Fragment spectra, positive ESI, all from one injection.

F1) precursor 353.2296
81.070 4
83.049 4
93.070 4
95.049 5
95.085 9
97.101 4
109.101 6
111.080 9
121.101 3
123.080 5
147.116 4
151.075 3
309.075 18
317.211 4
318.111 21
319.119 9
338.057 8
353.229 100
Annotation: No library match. Formula: undetermined. Fragments with one fitting formula: 147.116 C11H15+, 123.080 C8H11O+, 121.101 C9H13+, 111.080 C7H11O+, 109.101 C8H13+, 97.101 C7H13+, 95.085 C7H11+, 95.049 C6H7O+, 93.070 C7H9+, 83.049 C5H7O+, 81.070 C6H9+. Eluted at 4.7 min.

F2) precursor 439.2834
69.070 24 C5H9+
99.044 11 C5H7O2+
111.080 88 C7H11O+
111.117 30 C8H15+
209.132 26 C16H17+
221.132 23 C17H17+
235.148 23 C18H19+
251.143 15 C18H19O+
253.158 73 C18H21O+
263.143 23 C19H19O+
269.153 13 C18H21O2+
281.153 40 C19H21O2+
299.163 78 C19H23O3+
300.167 10
339.080 100
340.084 13
421.274 11 C28H37O3+
439.283 29 C28H39O4+ (precursor)
Annotation: Ion formula probably C28H39O4+. Confidence 0.65. Eluted at 4.7 min.

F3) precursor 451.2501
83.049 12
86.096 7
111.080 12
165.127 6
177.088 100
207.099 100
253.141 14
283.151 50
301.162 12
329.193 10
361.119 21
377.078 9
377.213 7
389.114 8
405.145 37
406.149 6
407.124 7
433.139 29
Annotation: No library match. Formula: undetermined. Fragments with one fitting formula: 165.127 C11H17O+, 111.080 C7H11O+, 86.096 C5H12N+, 83.049 C5H7O+. Eluted at 4.7 min.

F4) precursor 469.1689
83.049 5 C5H7O+
111.080 4 C7H11O+
125.021 3 C4H6NaO3+
195.062 34 C8H12NaO4+
211.057 20 C8H12NaO5+
213.073 3 C8H14NaO5+
281.099 50 C12H18NaO6+
282.102 3
294.097 3
295.091 9
297.094 25 C12H18NaO7+
299.108 2 C12H20NaO7+
367.135 24 C16H24NaO8+
383.130 14 C16H24NaO9+
385.146 5 C16H26NaO9+
388.174 11
428.133 9
469.167 100 C20H30NaO11+ (precursor)
Annotation: Ion formula probably C20H30NaO11+. Confidence 0.62. Eluted at 4.7 min.

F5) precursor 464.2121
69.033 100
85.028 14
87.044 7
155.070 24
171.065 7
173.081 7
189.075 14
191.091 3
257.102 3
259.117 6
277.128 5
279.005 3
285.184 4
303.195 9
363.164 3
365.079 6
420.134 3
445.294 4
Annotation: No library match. Tentative formulas, best first: C20H34NO11+ (score 0.76, explains 83%). The first would be C20H30O11 as [M+NH4]+. Assuming C20H34NO11+: fragment formulas: 303.195 C19H27O3+, 285.184 C19H25O2+, 277.128 C12H21O7+, 259.117 C12H19O6+, 189.075 C8H13O5+, 173.081 C8H13O4+, 171.065 C8H11O4+, 155.070 C8H11O3+, 87.044 C4H7O2+, 85.028 C4H5O2+, 69.033 C4H5O+. Eluted at 4.7 min.

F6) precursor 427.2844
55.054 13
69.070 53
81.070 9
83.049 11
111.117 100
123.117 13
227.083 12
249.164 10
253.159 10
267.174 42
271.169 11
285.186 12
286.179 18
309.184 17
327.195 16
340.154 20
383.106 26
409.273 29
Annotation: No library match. Tentative formulas, best first: C27H39O4+ (score 0.77, explains 76%). Assuming C27H39O4+: assigned ions: 409.273 C27H37O3+, 327.195 C21H27O3+, 309.184 C21H25O2+, 271.169 C18H23O2+, 267.174 C19H23O+, 253.159 C18H21O+, 249.164 C19H21+, 123.117 C9H15+, 111.117 C8H15+, 83.049 C5H7O+, 81.070 C6H9+, 69.070 C5H9+, 55.054 C4H7+. Eluted at 4.7 min.

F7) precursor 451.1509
83.049 13 C5H7O+
86.096 9
111.080 13 C7H11O+
177.088 34
207.099 36
219.056 11 C13H12ClO+
220.064 14 C13H13ClO+•
283.151 17
333.051 12 C17H14ClO5+
361.119 49 C20H22ClO4+
377.078 18 C19H18ClO6+
389.114 19 C21H22ClO5+
405.145 100 C22H26ClO5+
406.149 15
407.124 10 C21H24ClO6+
433.140 72 C23H26ClO6+
434.143 12
451.150 34 C23H28ClO7+ (precursor)
Annotation: C23H28ClO7+; most likely C23H27ClO7 as [M+H]+. No structure assigned. Confidence 0.78. Eluted at 4.7 min.

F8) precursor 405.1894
55.018 28 C3H3O+
55.054 29 C4H7+
69.033 41 C4H5O+
83.049 68 C5H7O+
111.080 98 C7H11O+
179.034 46 C9H7O4+
189.091 28 C12H13O2+
217.086 27 C13H13O3+
285.111 27 C17H17O4+
313.167 30
327.159 26 C20H23O4+
340.154 100
343.153 28 C20H23O5+
345.169 30 C20H25O5+
361.122 68
369.169 35 C22H25O5+
372.180 38
387.183 42
Annotation: Ion formula probably C22H29O7+. Confidence 0.86. Eluted at 4.7 min.

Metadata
Source: Alternaria
Acquired on: Q Exactive
Material: fungal culture extract
Method: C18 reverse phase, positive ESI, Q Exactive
Extract: ethyl acetate
Time: 3 weeks
Study: Chemical and Genetic Fungal Diversity
Accession: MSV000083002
